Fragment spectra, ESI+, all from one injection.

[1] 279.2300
**Very strong (over 50%)** 81.070 [C6H9+] 95.086 [C7H11+] 109.101 [C8H13+] 279.231 [precursor]
**Strong (20 to 50%)** 85.102 [C6H13+] 93.070 [C7H9+] 107.086 [C8H11+] 113.096 [C7H13O+] 121.101 [C9H13+] 123.117 [C9H15+] 133.101 135.117 [C10H15+] 149.023
**Medium (5 to 20%)** 79.055 [C6H7+] 82.074 83.050 [C5H7O+] 83.086 [C6H11+] 91.055 [C7H7+] 97.065 [C6H9O+] 97.102 [C7H13+] 99.081 [C6H11O+] 105.070 [C8H9+] 119.086 [C9H11+] 125.096 [C8H13O+] 127.112 [C8H15O+] 131.087 [C10H11+] 137.096 [C9H13O+] 137.132 [C10H17+] 147.117 [C11H15+] 149.132 [C11H17+] 151.112 [C10H15O+] 159.117 161.132 [C12H17+] 173.132 219.060 261.221 [C18H29O+ (loss of H2O)]
What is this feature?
Probably FA 18:3, C18H30O2, as [M+H]+. RT = 264 s

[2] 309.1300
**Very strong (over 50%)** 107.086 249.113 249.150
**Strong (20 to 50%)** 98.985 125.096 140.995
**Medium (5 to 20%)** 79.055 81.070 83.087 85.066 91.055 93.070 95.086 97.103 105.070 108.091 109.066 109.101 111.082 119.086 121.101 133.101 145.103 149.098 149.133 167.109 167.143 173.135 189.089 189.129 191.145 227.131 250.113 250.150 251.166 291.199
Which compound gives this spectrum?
Small ions: 105.070 C8H9+, 97.103 C7H13+, 83.087 C6H11+, 81.070 C6H9+, 79.055 C6H7+. Formula: undetermined. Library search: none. RT = 261 s

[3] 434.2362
**Very strong (over 50%)** 98.985 177.127 [C12H17O+] 237.148 [C14H21O3+]
**Strong (20 to 50%)** 159.117 [C12H15+] 297.169 [C16H25O5+]
**Medium (5 to 20%)** 79.055 [C6H7+] 81.034 [C5H5O+] 81.070 [C6H9+] 83.050 [C5H7O+] 91.055 [C7H7+] 93.070 [C7H9+] 95.050 [C6H7O+] 95.086 [C7H11+] 105.070 [C8H9+] 107.086 [C8H11+] 117.070 [C9H9+] 119.086 [C9H11+] 121.065 [C8H9O+] 121.101 [C9H13+] 131.086 [C10H11+] 133.101 135.080 [C9H11O+] 135.117 [C10H15+] 160.120 178.131 195.138 [C12H19O2+] 238.152
**Weak (up to 5%)** 149.132 [C11H17+] 298.173
Identity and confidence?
Ion C20H36NO9+, likely [M+NH4]+ of C20H32O9; structure open. A better scan would help confirm this. RT = 263 s

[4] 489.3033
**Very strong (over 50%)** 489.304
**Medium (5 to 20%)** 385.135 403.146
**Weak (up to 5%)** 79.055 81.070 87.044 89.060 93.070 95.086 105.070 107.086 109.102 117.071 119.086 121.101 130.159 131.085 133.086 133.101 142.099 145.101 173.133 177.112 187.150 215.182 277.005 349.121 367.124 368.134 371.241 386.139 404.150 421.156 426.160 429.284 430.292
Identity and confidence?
Ion formula probably C25H45O9+. The call may need more than this one scan. RT = 259 s

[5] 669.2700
**Very strong (over 50%)** 79.055 [C6H7+] 81.034 [C5H5O+] 669.271 [precursor]
**Strong (20 to 50%)** 81.070 [C6H9+] 83.050 [C5H7O+] 89.060 [C4H9O2+] 91.055 [C7H7+] 93.070 [C7H9+] 95.050 [C6H7O+] 95.086 [C7H11+] 97.065 [C6H9O+] 105.070 [C8H9+] 117.070 [C9H9+] 119.086 [C9H11+] 129.070 [C10H9+] 131.086 [C10H11+] 133.086 169.101 227.143 549.229 609.250 [C28H42NaO13+ (loss of C2H4O2)]
**Medium (5 to 20%)** 87.045 [C4H7O2+] 107.049 [C7H7O+] 107.086 [C8H11+] 121.101 [C9H13+] 123.081 [C8H11O+] 133.101 141.070 [C11H9+] 143.085 [C11H11+] 145.101 [C11H13+] 147.080 [C10H11O+] 149.096 [C10H13O+] 157.101 [C12H13+] 429.188 [C22H30NaO7+] 489.208 [C24H34NaO9+] 610.254
Best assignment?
Ion C30H46NaO15+, likely [M+Na]+ of C30H46O15; structure open. Another ion of the same compound would help confirm this. RT = 260 s

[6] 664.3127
**Very strong (over 50%)** 95.050 [C6H7O+] 169.101 [C13H13+] 227.143 [C16H19O+]
**Strong (20 to 50%)** 79.055 [C6H7+] 81.034 [C5H5O+] 81.070 [C6H9+] 83.050 [C5H7O+] 89.060 [C4H9O2+] 91.055 [C7H7+] 93.070 [C7H9+] 105.070 [C8H9+] 117.070 [C9H9+] 129.070 [C10H9+] 131.086 [C10H11+] 141.070 [C11H9+] 143.085 [C11H11+] 157.101 [C12H13+] 185.132 [C14H17+] 209.133 [C16H17+] 287.164 [C18H23O3+]
**Medium (5 to 20%)** 95.086 [C7H11+] 97.065 [C6H9O+] 107.049 [C7H7O+] 107.086 [C8H11+] 109.065 [C7H9O+] 119.086 [C9H11+] 121.065 [C8H9O+] 133.086 145.101 [C11H13+] 147.080 [C10H11O+] 167.085 [C13H11+] 170.104 181.101 [C14H13+] 183.117 [C14H15+] 228.146 288.167
Identity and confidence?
Ion C30H50NO15+, likely [M+NH4]+ of C30H46O15; structure open. RT = 261 s

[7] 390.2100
**Very strong (over 50%)** 133.101 149.023 [C8H5O3+]
**Strong (20 to 50%)** 105.070 [C8H9+] 193.122 [C12H17O2+]
**Medium (5 to 20%)** 91.055 [C7H7+] 93.070 [C7H9+] 95.086 [C7H11+] 107.086 [C8H11+] 119.086 [C9H11+] 125.000 131.086 [C10H11+] 134.104 135.117 [C10H15+] 147.117 [C11H15+] 151.111 [C10H15O+] 167.034 [C8H7O4+] 175.112 [C12H15O+] 195.138 [C12H19O2+] 211.133 [C12H19O3+] 253.143 [C14H21O4+] 271.154 [C14H23O5+] 313.164 [C16H25O6+ (loss of C2H7NO2)]
**Weak (up to 5%)** 129.055 [C6H9O3+] 194.126
What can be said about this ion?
Ion C18H32NO8+, likely [M+NH4]+ of C18H28O8; structure open. RT = 259 s

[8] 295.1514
**Very strong (over 50%)** 133.065 [C9H9O+]
**Strong (20 to 50%)** 235.130 [C12H20NaO3+ (loss of C2H4O2)] 295.151 [precursor]
**Medium (5 to 20%)** 81.070 [C6H9+] 95.086 [C7H11+] 107.086 [C8H11+] 135.117 [C10H15+] 153.127 [C10H17O+] 177.128 [C12H17O+] 279.232
**Weak (up to 5%)** 93.070 [C7H9+] 236.134
What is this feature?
Ion formula probably C14H24NaO5+. Another ion of the same compound would help confirm this. RT = 265 s

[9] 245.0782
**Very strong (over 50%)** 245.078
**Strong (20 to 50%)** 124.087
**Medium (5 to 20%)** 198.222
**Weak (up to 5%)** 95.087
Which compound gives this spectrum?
Ion formula probably C12H14NaO4+. A better scan would help confirm this. RT = 262 s

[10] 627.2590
**Very strong (over 50%)** 627.260 [precursor]
**Strong (20 to 50%)** 79.055 [C6H7+] 81.034 [C5H5O+] 89.060 [C4H9O2+] 91.055 [C7H7+] 105.070 [C8H9+] 131.085 [C10H11+] 133.086 447.198 [C22H32NaO8+] 507.218 [C24H36NaO10+] 567.239 [C26H40NaO12+ (loss of C2H4O2)]
**Medium (5 to 20%)** 81.070 [C6H9+] 83.050 [C5H7O+] 87.045 [C4H7O2+] 93.070 [C7H9+] 95.050 [C6H7O+] 95.086 [C7H11+] 97.065 [C6H9O+] 107.086 [C8H11+] 117.070 [C9H9+] 119.086 [C9H11+] 121.101 [C9H13+] 123.080 [C8H11O+] 129.070 [C10H9+] 133.103 143.085 [C11H11+] 145.101 [C11H13+] 157.101 [C12H13+] 177.114 185.132 245.153 267.136 327.157 387.177 [C20H28NaO6+] 508.223 568.243
Best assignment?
Ion formula probably C28H44NaO14+. Another ion of the same compound would help confirm this. RT = 263 s

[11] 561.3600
**Very strong (over 50%)** 561.361 [precursor]
**Medium (5 to 20%)** 87.045 [C4H7O2+] 89.060 [C4H9O2+] 133.086 245.153
**Weak (up to 5%)** 79.055 [C6H7+] 81.034 [C5H5O+] 81.071 [C6H9+] 83.050 [C5H7O+] 91.055 [C7H7+] 93.070 [C7H9+] 95.050 [C6H7O+] 95.086 [C7H11+] 102.068 105.070 [C8H9+] 107.086 [C8H11+] 117.070 [C9H9+] 119.086 [C9H11+] 121.103 [C9H13+] 123.082 [C8H11O+] 129.071 [C10H9+] 130.159 131.086 [C10H11+] 133.101 143.086 [C11H11+] 145.101 [C11H13+] 157.103 [C12H13+] 159.119 [C12H15+] 177.113 185.133 [C14H17+] 199.151 [C15H19+] 305.174 361.235 365.201 421.257 447.356
Annotation?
Ion formula probably C27H54NaO10+. Another ion of the same compound would help confirm this. RT = 260 s

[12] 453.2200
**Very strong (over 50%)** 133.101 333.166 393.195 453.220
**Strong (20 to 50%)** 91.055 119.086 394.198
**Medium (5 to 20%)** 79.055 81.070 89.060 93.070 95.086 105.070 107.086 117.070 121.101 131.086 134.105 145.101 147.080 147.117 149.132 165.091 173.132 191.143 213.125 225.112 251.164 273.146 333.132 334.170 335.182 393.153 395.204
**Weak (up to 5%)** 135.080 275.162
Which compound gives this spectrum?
Small ions: 89.060 C4H9O2+, 81.070 C6H9+, 79.055 C6H7+. Formula: undetermined. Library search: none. RT = 262 s

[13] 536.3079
**Very strong (over 50%)** 85.065 [C5H9O+]
**Strong (20 to 50%)** 89.060 [C4H9O2+] 93.070 [C7H9+] 133.086 159.117 [C12H15+] 201.164 [C15H21+] 219.174 [C15H23O+]
**Medium (5 to 20%)** 79.055 [C6H7+] 81.070 [C6H9+] 83.050 [C5H7O+] 86.069 87.045 [C4H7O2+] 91.055 [C7H7+] 95.086 [C7H11+] 97.065 [C6H9O+] 105.070 [C8H9+] 107.086 [C8H11+] 109.101 [C8H13+] 111.081 [C7H11O+] 117.070 [C9H9+] 119.086 [C9H11+] 121.101 [C9H13+] 131.086 [C10H11+] 133.101 135.117 [C10H15+] 145.101 [C11H13+] 147.117 [C11H15+] 161.133 [C12H17+] 173.133 [C13H17+] 175.148 [C13H19+] 177.112 195.138 [C12H19O2+] 215.128 [C11H19O4+] 219.141 220.177 279.199
Which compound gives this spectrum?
Ion formula probably C25H46NO11+. A better scan would help confirm this. RT = 262 s

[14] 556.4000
**Very strong (over 50%)** 89.060 [C4H9O2+] 115.076 [C6H11O2+] 117.091 [C6H13O2+]
**Strong (20 to 50%)** 87.045 [C4H7O2+] 133.086 175.133 [C9H19O3+]
**Medium (5 to 20%)** 79.055 [C6H7+] 81.070 [C6H9+] 91.055 [C7H7+] 93.070 [C7H9+] 95.086 [C7H11+] 97.065 [C6H9O+] 99.081 [C6H11O+] 105.070 [C8H9+] 107.086 [C8H11+] 109.101 [C8H13+] 118.094 119.086 [C9H11+] 121.101 [C9H13+] 133.103 135.118 [C10H15+] 177.112 233.174 [C12H25O4+] 299.168 359.187 447.346
**Weak (up to 5%)** 81.035 [C5H5O+] 116.079 131.086 [C10H11+] 161.132 [C12H17+] 176.137 217.195 [C16H25+]
Annotation?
Ion C27H58NO10+, likely [M+NH4]+ of C27H54O10; structure open. A better scan would help confirm this. RT = 258 s

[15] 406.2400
**Very strong (over 50%)** 95.086 [C7H11+] 209.153 [C13H21O2+]
**Strong (20 to 50%)** 81.070 [C6H9+] 107.086 [C8H11+] 149.132 [C11H17+] 173.132 [C13H17+] 191.143 [C13H19O+] 269.174 [C15H25O4+]
**Medium (5 to 20%)** 89.060 [C4H9O2+] 93.070 [C7H9+] 105.070 [C8H9+] 109.101 [C8H13+] 121.101 [C9H13+] 131.086 [C10H11+] 133.101 135.080 [C9H11O+] 147.117 [C11H15+] 149.097 [C10H13O+] 150.136 153.091 [C9H13O2+] 163.148 [C12H19+] 167.107 [C10H15O2+] 174.136 192.146 210.157 270.183 329.196 [C17H29O6+ (loss of C2H7NO2)]
**Weak (up to 5%)** 79.055 [C6H7+] 91.055 [C7H7+] 96.090 119.086 [C9H11+] 135.117 [C10H15+] 347.189
Which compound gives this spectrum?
Ion formula probably C19H36NO8+. Another ion of the same compound would help confirm this. RT = 262 s

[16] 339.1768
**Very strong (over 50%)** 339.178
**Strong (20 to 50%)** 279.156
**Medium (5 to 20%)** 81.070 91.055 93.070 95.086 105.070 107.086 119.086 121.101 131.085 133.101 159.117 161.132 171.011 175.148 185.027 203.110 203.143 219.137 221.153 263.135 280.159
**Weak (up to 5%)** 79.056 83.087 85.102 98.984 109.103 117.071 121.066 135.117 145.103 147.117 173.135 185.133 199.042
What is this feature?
Precursor loses C2H4O2 to 279.156. Small ions: 109.103 C8H13+, 93.070 C7H9+, 91.055 C7H7+, 85.102 C6H13+, 83.087 C6H11+, 81.070 C6H9+, 79.056 C6H7+. Commonly read as 91.055 (benzyl or tropylium), though other structures fit. Formula: undetermined. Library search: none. RT = 264 s

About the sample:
Sample origin: Homo sapiens
Instrument: Q Exactive
Preparation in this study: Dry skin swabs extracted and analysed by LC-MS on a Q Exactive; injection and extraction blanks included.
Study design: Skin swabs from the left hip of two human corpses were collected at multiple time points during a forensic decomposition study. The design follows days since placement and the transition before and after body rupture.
Sample metadata: clinical group: post rupture; time: 6 days since placement; material: skin swab, left hip (dry swab)
Data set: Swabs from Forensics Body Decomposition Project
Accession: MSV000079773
